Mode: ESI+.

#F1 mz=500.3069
79.0545  39, 81.0703  41 <C6H9+>, 87.0443  43 <C4H7O2+>
89.0599  376 <C4H9O2+>, 93.0701  48 <C7H9+>, 95.0857  39
97.0650  42 <C6H9O+>, 99.0441  103 <C5H7O2+>, 109.0650  51 <C7H9O+>
117.0548  156 <C5H9O3+>, 121.1012  57 <C9H13+>, 129.0912  351 <C7H13O2+>
133.0861  344 <C6H13O3+>, 141.0911  123 <C8H13O2+>, 177.1125  82 <C8H17O4+>
183.1382  999 <C11H19O2+>, 327.2003  44, 465.3065  47
Best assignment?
C22H46NO11+; most likely C22H42O11 as [M+NH4]+. No structure assigned. A better scan would help confirm this. Elutes at 442 s.

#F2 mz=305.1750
93.0701  306 <C7H9+>, 109.0650  268 <C7H9O+>, 121.0650  605 <C8H9O+>
135.0806  236 <C9H11O+>, 151.0754  326 <C9H11O2+>, 157.1014  266 <C12H13+>
173.0963  220 <C12H13O+>, 185.0963  406 <C13H13O+>, 201.1274  226 <C14H17O+>
203.1066  270 <C13H15O2+>, 213.0901  217, 217.1590  285 <C15H21O+ (C3H4O3 lost)>
245.1539  273 <C16H21O2+ (C2H4O2 lost)>, 259.1694  361 <C17H23O2+ (CH2O2 lost)>, 269.0925  596
287.1025  636, 287.1646  520 <C18H23O3+ (H2O lost)>, 305.1752  999 <C18H25O4+ precursor>
Identity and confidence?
The ion is C18H25O4+. Elutes at 443 s.

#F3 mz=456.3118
89.0599  278, 93.0701  48 <C7H9+>, 99.0442  85 <C5H7O2+>
105.0700  55 <C8H9+>, 117.0548  149 <C5H9O3+>, 133.0861  241
139.1121  48 <C9H15O+>, 141.0912  158 <C8H13O2+>, 158.0969  135 <C11H12N+>
183.1382  999 <C11H19O2+>, 200.1436  119 <C14H18N+>, 212.1436  121 <C15H18N+>
214.1592  139 <C15H20N+>, 215.1672  283 <C15H21N+•>, 224.1435  47 <C16H18N+>
392.2590  193 <C26H34NO2+ (C2H8O2 lost)>, 424.2851  404 <C27H38NO3+ (CH4O lost)>, 456.3115  903 <C28H42NO4+ precursor>
What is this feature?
Ion formula probably C28H42NO4+. A better scan would help confirm this. Elutes at 462 s.

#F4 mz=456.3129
89.0599  227, 97.1013  171 <C7H13+>, 105.0701  67 <C8H9+>
107.0857  59 <C8H11+>, 125.0963  285 <C8H13O+>, 133.0862  168
157.1226  378 <C9H17O2+>, 158.0967  160 <C11H12N+>, 169.1226  110 <C10H17O2+>
183.1382  438 <C11H19O2+>, 200.1435  112 <C14H18N+>, 212.1437  145 <C15H18N+>
214.1594  151 <C15H20N+>, 215.1671  267 <C15H21N+•>, 283.1745  60
392.2589  238 <C26H34NO2+ (C2H8O2 lost)>, 424.2851  513 <C27H38NO3+ (CH4O lost)>, 456.3112  999 <C28H42NO4+ precursor>
What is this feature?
Ion formula probably C28H42NO4+. A better scan would help confirm this. Elutes at 463 s.

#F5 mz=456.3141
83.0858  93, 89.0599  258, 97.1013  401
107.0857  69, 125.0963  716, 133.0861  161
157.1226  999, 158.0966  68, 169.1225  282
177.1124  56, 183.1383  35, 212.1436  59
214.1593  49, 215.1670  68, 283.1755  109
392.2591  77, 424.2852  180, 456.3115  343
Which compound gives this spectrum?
Fragments with one fitting formula: 169.1225 C10H17O2+, 158.0966 C11H12N+, 157.1226 C9H17O2+, 133.0861 C6H13O3+, 125.0963 C8H13O+, 107.0857 C8H11+, 97.1013 C7H13+, 89.0599 C4H9O2+, 83.0858 C6H11+. Possible markers: 133.0861 (polyethylene glycol unit), 89.0599 (polyethylene glycol unit). No confident formula. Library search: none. Elutes at 464 s.

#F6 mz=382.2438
89.0598  225 <C4H9O2+>, 99.0442  73 <C5H7O2+>, 117.0547  260 <C5H9O3+>
133.0861  84 <C6H13O3+>, 135.1169  34, 139.0754  29
147.1170  33, 169.1225  999 <C10H17O2+>, 177.1125  84 <C8H17O4+>
195.1227  64 <C8H19O5+>, 197.1537  325 <C12H21O2+>, 273.1850  62
283.1694  27, 291.1956  57, 301.1799  81
319.1901  55, 347.1855  297, 365.1966  166
Which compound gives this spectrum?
C17H36NO8+; most likely C17H32O8 as [M+NH4]+. No structure assigned. A better scan would help confirm this. Elutes at 475 s.

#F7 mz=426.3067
89.0598  327 <C4H9O2+>, 95.0857  187 <C7H11+>, 101.0599  999 <C5H9O2+>
109.0650  186 <C7H9O+>, 119.0857  188 <C9H11+>, 133.0861  304 <C6H13O3+>
135.0806  169 <C9H11O+>, 169.1221  183 <C10H17O2+>, 197.1539  306 <C12H21O2+>
239.1488  294 <C10H23O6+>, 327.1593  203, 345.1695  194
345.2068  170, 359.1862  252, 373.2006  240
377.1568  206, 391.1744  245, 391.2124  269
Best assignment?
C20H44NO8+; most likely C20H40O8 as [M+NH4]+. No structure assigned. A better scan would help confirm this. Elutes at 481 s.

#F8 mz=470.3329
81.0701  114 <C6H9+>, 89.0599  922 <C4H9O2+>, 93.0700  117 <C7H9+>
95.0493  115 <C6H7O+>, 95.0857  147 <C7H11+>, 97.0648  125 <C6H9O+>
99.0442  128 <C5H7O2+>, 107.0858  124 <C8H11+>, 109.1013  150 <C8H13+>
121.1011  111 <C9H13+>, 133.0861  614 <C6H13O3+>, 139.1119  156 <C9H15O+>
145.1012  107 <C11H13+>, 171.1385  149 <C10H19O2+>, 177.1124  207 <C8H17O4+>
197.1538  999 <C12H21O2+>, 283.1754  451 <C12H27O7+>, 421.1880  121
Annotation?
C22H48NO9+; most likely C22H44O9 as [M+NH4]+. No structure assigned. A better scan would help confirm this. Elutes at 483 s.
Candidates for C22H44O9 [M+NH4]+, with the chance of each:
  O=C(CCCCCCCCCO)OCCOCCOCCOCCOCCOCCO (in silico) 0.11
  none of these 0.89

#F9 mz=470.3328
81.0702  155 <C6H9+>, 87.0443  194 <C4H7O2+>, 89.0599  626 <C4H9O2+>
93.0702  136 <C7H9+>, 97.1012  195 <C7H13+>, 99.0442  190 <C5H7O2+>
103.0391  459 <C4H7O3+>, 107.0856  150 <C8H11+>, 109.1014  126 <C8H13+>
121.1013  237 <C9H13+>, 125.0964  231 <C8H13O+>, 133.0862  419 <C6H13O3+>
139.1119  591 <C9H15O+>, 157.1220  138 <C9H17O2+>, 169.1226  999 <C10H17O2+>
171.1382  758 <C10H19O2+>, 283.1753  390 <C12H27O7+>, 453.1689  132
Best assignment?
C22H48NO9+; most likely C22H44O9 as [M+NH4]+. No structure assigned. A better scan would help confirm this. Elutes at 497 s.

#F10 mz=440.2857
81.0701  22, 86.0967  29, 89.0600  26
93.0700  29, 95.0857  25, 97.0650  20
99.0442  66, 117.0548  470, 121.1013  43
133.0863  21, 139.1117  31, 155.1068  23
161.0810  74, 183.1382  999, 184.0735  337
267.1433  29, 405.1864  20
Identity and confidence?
Fragments with one fitting formula: 161.0810 C7H13O4+, 117.0548 C5H9O3+, 99.0442 C5H7O2+. No confident formula. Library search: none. Elutes at 500 s.

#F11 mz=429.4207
79.0545  45 <C6H7+>, 81.0701  315 <C6H9+>, 84.0810  60 <C5H10N+>
93.0700  66 <C7H9+>, 95.0856  211 <C7H11+>, 107.0856  104 <C8H11+>
109.1013  193 <C8H13+>, 121.1013  105 <C9H13+>, 123.1169  105 <C9H15+>
135.1170  122 <C10H15+>, 137.1326  78 <C10H17+>, 138.1279  162 <C9H16N+>
140.1435  151 <C9H18N+>, 149.1327  163 <C11H17+>, 154.1592  68 <C10H20N+>
208.2062  352 <C14H26N+>, 276.2690  999 <C19H34N+>, 429.4207  590 <C29H53N2+ precursor>
Which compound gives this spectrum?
Tentatively CC(C)=CCNCCCCN(CC=C(C)C)CC1C(C)=CCC2C(C)(C)CCCC12C or a related isomer (C29H52N2, [M+H]+). Elutes at 502 s.
Candidates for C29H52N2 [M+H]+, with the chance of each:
  CC(C)=CCNCCCCN(CC=C(C)C)CC1C(C)=CCC2C(C)(C)CCCC12C 0.19
  CC(C)=CCCC(C)=CCCC(C)=CCNCCCCNCC=C(C)CCC=C(C)C (in silico) 0.10
  none of these 0.71

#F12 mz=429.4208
81.0702  325 <C6H9+>, 84.0809  92 <C5H10N+>, 93.0700  96 <C7H9+>
95.0856  237 <C7H11+>, 107.0857  116 <C8H11+>, 109.1014  194 <C8H13+>
121.1012  103 <C9H13+>, 123.1169  100 <C9H15+>, 135.1170  125 <C10H15+>
137.1326  84 <C10H17+>, 138.1280  131 <C9H16N+>, 140.1435  153 <C9H18N+>
149.1328  167 <C11H17+>, 154.1594  73 <C10H20N+>, 161.1287  102
208.2063  373 <C14H26N+>, 276.2690  999 <C19H34N+>, 429.4207  577 <C29H53N2+ precursor>
Which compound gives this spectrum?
Tentatively CC(C)=CCNCCCCN(CC=C(C)C)CC1C(C)=CCC2C(C)(C)CCCC12C or a related isomer (C29H52N2, [M+H]+). Elutes at 508 s.
Candidates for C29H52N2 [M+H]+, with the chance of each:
  CC(C)=CCNCCCCN(CC=C(C)C)CC1C(C)=CCC2C(C)(C)CCCC12C 0.19
  CC(C)=CCCC(C)=CCCC(C)=CCNCCCCNCC=C(C)CCC=C(C)C (in silico) 0.10
  none of these 0.71

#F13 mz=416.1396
79.0546  120 <C6H7+>, 81.0702  285 <C6H9+>, 86.0967  324 <C5H12N+>
107.0856  122 <C8H11+>, 109.0650  467 <C7H9O+>, 110.0968  142 <C7H12N+>
114.0916  999 <C6H12NO+>, 115.0949  374, 126.0917  207 <C7H12NO+>
133.1013  141 <C10H13+>, 145.1338  971, 146.1375  489
157.1017  129 <C12H13+>, 211.1121  148 <C15H15O+>, 219.0574  384 <C13H12ClO+>
251.1435  252 <C18H19O+>, 304.1465  231 <C18H23ClNO+>, 362.1512  131 <C20H25ClNO3+ (H3ClO lost)>
What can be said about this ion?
C20H28Cl2NO4+; most likely C20H27Cl2NO4 as [M+H]+. No structure assigned. Elutes at 522 s.

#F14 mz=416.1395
81.0701  430 <C6H9+>, 93.0701  301 <C7H9+>, 95.0857  214 <C7H11+>
105.0701  311 <C8H9+>, 107.0857  228 <C8H11+>, 109.0651  999 <C7H9O+>
109.1015  195 <C8H13+>, 119.0857  270 <C9H11+>, 123.0806  216 <C8H11O+>
131.0860  248 <C10H11+>, 133.1014  253 <C10H13+>, 145.1013  254 <C11H13+>
159.0806  193 <C11H11O+>, 161.0964  212 <C11H13O+>, 173.0963  192 <C12H13O+>
195.0571  220 <C11H12ClO+>, 297.2426  193, 381.2062  245
Best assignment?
C20H28Cl2NO4+; most likely C20H27Cl2NO4 as [M+H]+. No structure assigned. A better scan would help confirm this. Elutes at 527 s.

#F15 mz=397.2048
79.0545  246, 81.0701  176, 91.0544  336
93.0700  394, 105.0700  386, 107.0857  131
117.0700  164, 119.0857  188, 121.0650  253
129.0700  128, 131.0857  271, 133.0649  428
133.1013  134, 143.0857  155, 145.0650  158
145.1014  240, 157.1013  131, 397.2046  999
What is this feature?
Ranked ion formulas (unconfirmed): C21H33O5S+, score 0.90. If C21H33O5S+: fragment formulas: 157.1013 C12H13+, 145.1014 C11H13+, 145.0650 C10H9O+, 143.0857 C11H11+, 133.1013 C10H13+, 133.0649 C9H9O+, 131.0857 C10H11+, 129.0700 C10H9+, 121.0650 C8H9O+, 119.0857 C9H11+, 117.0700 C9H9+, 107.0857 C8H11+, 105.0700 C8H9+, 93.0700 C7H9+, 91.0544 C7H7+, 81.0701 C6H9+, 79.0545 C6H7+. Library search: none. Elutes at 528 s.

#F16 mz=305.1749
95.0857  257 <C7H11+>, 107.0857  349 <C8H11+>, 109.0651  385 <C7H9O+>
119.0857  267 <C9H11+>, 121.0650  276 <C8H9O+>, 121.1013  254 <C9H13+>
159.1168  259 <C12H15+>, 161.0962  286 <C11H13O+>, 163.1119  273 <C11H15O+>
171.1170  279 <C13H15+>, 219.1380  264 <C14H19O2+ (C4H6O2 lost)>, 227.1432  290 <C16H19O+ (C2H6O3 lost)>
245.1539  528 <C16H21O2+ (C2H4O2 lost)>, 247.1330  255 <C15H19O3+ (C3H6O lost)>, 259.1695  301 <C17H23O2+ (CH2O2 lost)>
287.1647  666 <C18H23O3+ (H2O lost)>, 287.2005  353, 305.1747  999 <C18H25O4+ precursor>
Best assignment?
The ion is C18H25O4+. A better scan would help confirm this. Elutes at 540 s.

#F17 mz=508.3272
86.0966  40, 104.1070  999 <C5H14NO+>, 132.1020  200 <C6H14NO2+>
508.3272  582 <C28H46NO7+ precursor>
What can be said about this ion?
[M+H]+ of C28H45NO7; probably CCC=CCC=CCC=CCC=CCC=CCC(=O)OCC(O)COC(OCC[N+](C)(C)C)C(=O)[O-] or a near isomer. Elutes at 555 s.
Candidates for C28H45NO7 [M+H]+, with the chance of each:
  CCC=CCC=CCC=CCC=CCC=CCC(=O)OCC(O)COC(OCC[N+](C)(C)C)C(=O)[O-] 0.71
  none of these 0.29

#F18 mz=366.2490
81.0702  467 <C6H9+>, 89.0598  387 <C4H9O2+>, 93.0701  441 <C7H9+>
95.0857  440 <C7H11+>, 107.0855  423 <C8H11+>, 109.1014  418 <C8H13+>
117.0547  464 <C5H9O3+>, 121.1013  543 <C9H13+>, 139.1119  722 <C9H15O+>
149.1327  870 <C11H17+>, 151.0966  500 <C6H15O4+>, 167.1433  761 <C11H19O+>
171.1383  714 <C10H19O2+>, 199.1692  999 <C12H23O2+>, 303.1956  587
317.1752  599, 331.1905  741, 349.2012  757
What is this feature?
C17H36NO7+; most likely C17H32O7 as [M+NH4]+. No structure assigned. A better scan would help confirm this. Elutes at 572 s.

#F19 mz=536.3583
86.0966  41 <C5H12N+>, 104.1071  999 <C5H14NO+>, 111.0442  23
132.1021  200 <C6H14NO2+>, 359.1703  32, 536.3588  749 <C30H50NO7+ precursor>
Identity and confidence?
[M+H]+ of C30H49NO7; probably LDGCC 20:5, CCC=CCC=CCC=CCC=CCC=CCCCC(=O)OCC(O)COC(OCC[N+](C)(C)C)C(=O)[O-] or a near isomer. A better scan would help confirm this. Elutes at 575 s.
Candidates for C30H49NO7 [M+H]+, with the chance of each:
  LDGCC 20:5, CCC=CCC=CCC=CCC=CCC=CCCCC(=O)OCC(O)COC(OCC[N+](C)(C)C)C(=O)[O-] 0.23
  none of these 0.77

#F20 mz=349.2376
81.0701  62 <C6H9+>, 91.0544  76 <C7H7+>, 93.0700  67 <C7H9+>
95.0856  180 <C7H11+>, 97.0649  243 <C6H9O+>, 105.0700  60 <C8H9+>
107.0856  69 <C8H11+>, 109.0650  48 <C7H9O+>, 109.1013  68 <C8H13+>
113.0962  448 <C7H13O+>, 119.0856  80 <C9H11+>, 133.1014  59 <C10H13+>
135.0806  71 <C9H11O+>, 137.0962  50 <C9H13O+>, 145.1013  61 <C11H13+>
147.0808  60 <C10H11O+>, 155.1068  999 <C9H15O2+>, 303.1956  57 <C19H27O3+ (C2H6O lost)>
Annotation?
C21H33O4+; most likely C21H32O4 as [M+H]+. No structure assigned. Elutes at 587 s.

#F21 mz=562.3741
81.0701  75 <C6H9+>, 93.0701  95 <C7H9+>, 95.0492  91 <C6H7O+>
95.0857  95 <C7H11+>, 104.1071  999 <C5H14NO+>, 107.0856  80 <C8H11+>
109.1015  98 <C8H13+>, 119.0857  77 <C9H11+>, 121.1016  68 <C9H13+>
123.0806  64 <C8H11O+>, 131.0853  65 <C10H11+>, 132.1022  186 <C6H14NO2+>
133.1015  100 <C10H13+>, 135.0807  111 <C9H11O+>, 145.1016  66 <C11H13+>
234.1128  135 <C13H16NO3+>, 526.3167  174, 562.3752  903 <C32H52NO7+ precursor>
Annotation?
The ion is C32H52NO7+. A better scan would help confirm this. Elutes at 589 s.

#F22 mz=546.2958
81.0702  222 <C6H9+>, 83.0858  112 <C6H11+>, 93.0701  143 <C7H9+>
95.0493  109 <C6H7O+>, 95.0856  298 <C7H11+>, 104.1072  157
105.0702  116 <C8H9+>, 107.0856  140 <C8H11+>, 109.1014  217 <C8H13+>
119.0858  165 <C9H11+>, 121.1015  148 <C9H13+>, 133.1013  109 <C10H13+>
135.0805  147 <C9H11O+>, 145.1012  110 <C11H13+>, 184.0739  149 <C9H12O4+•>
211.2059  172 <C14H27O+>, 285.2429  999 <C17H33O3+>, 303.2549  111
Best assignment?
Tentatively the lipid SQMG 14:0 (C23H44O11S, [M+NH4]+). Elutes at 593 s.

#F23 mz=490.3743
86.0966  35, 104.1071  999 <C5H14NO+>, 132.1020  208 <C6H14NO2+>
490.3740  964 <C26H52NO7+ precursor>
Identity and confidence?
[M+H]+ of C26H51NO7; probably LDGCC 16:0, CCCCCCCCCCCCCCCC(=O)OCC(O)COC(OCC[N+](C)(C)C)C(=O)[O-] or a near isomer. Elutes at 599 s.
Candidates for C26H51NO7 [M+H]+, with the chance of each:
  LDGCC 16:0, CCCCCCCCCCCCCCCC(=O)OCC(O)COC(OCC[N+](C)(C)C)C(=O)[O-] 0.84
  none of these 0.16

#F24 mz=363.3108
85.1015  26, 89.0599  999, 107.0704  76 <C4H11O3+>
133.0861  518, 151.0968  100 <C6H15O4+>, 177.1125  90
195.1230  756 <C8H19O5+>, 348.0550  24
Which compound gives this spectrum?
Tentatively 3,6,9,12-Tetraoxatetracosan-1-ol, CCCCCCCCCCCCOCCOCCOCCOCCO or a related isomer (C20H42O5, [M+H]+). Class: Organooxygen compounds. Elutes at 632 s.
Candidates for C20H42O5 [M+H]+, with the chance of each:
  3,6,9,12-Tetraoxatetracosan-1-ol, CCCCCCCCCCCCOCCOCCOCCOCCO 0.50
  2-[2-[2-(2-dodecan-2-yloxyethoxy)ethoxy]ethoxy]ethanol, CCCCCCCCCCC(C)OCCOCCOCCOCCO 0.08
  none of these 0.42

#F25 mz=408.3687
81.0701  84 <C6H9+>, 89.0599  332, 93.0701  51 <C7H9+>
95.0857  94 <C7H11+>, 105.0701  35, 107.0857  49 <C8H11+>
109.1014  95 <C8H13+>, 119.0857  37, 121.1014  40
133.0861  218, 133.1010  40, 145.1016  38
151.0966  38, 159.1171  35, 177.1125  58
195.1230  999 <C8H19O5+>, 335.2951  54, 408.3677  82 <C22H50NO5+ precursor>
Identity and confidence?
C22H50NO5+; most likely C22H46O5 as [M+NH4]+. No structure assigned. Class: Organooxygen compounds. Elutes at 632 s.
Candidates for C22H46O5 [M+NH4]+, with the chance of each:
  2-[2-[2-(2-tetradecoxyethoxy)ethoxy]ethoxy]ethanol, CCCCCCCCCCCCCCOCCOCCOCCOCCO 0.29
  CCCCCCCCCCCCC(C)OCCOCCOCCOCCO (in silico) 0.03
  none of these 0.68

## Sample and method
Source given for the study: Ocean Environmental Samples
Acquired on: Q Exactive
Method: Q Exactive
Study: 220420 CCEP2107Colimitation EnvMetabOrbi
Keywords: Ocean
MassIVE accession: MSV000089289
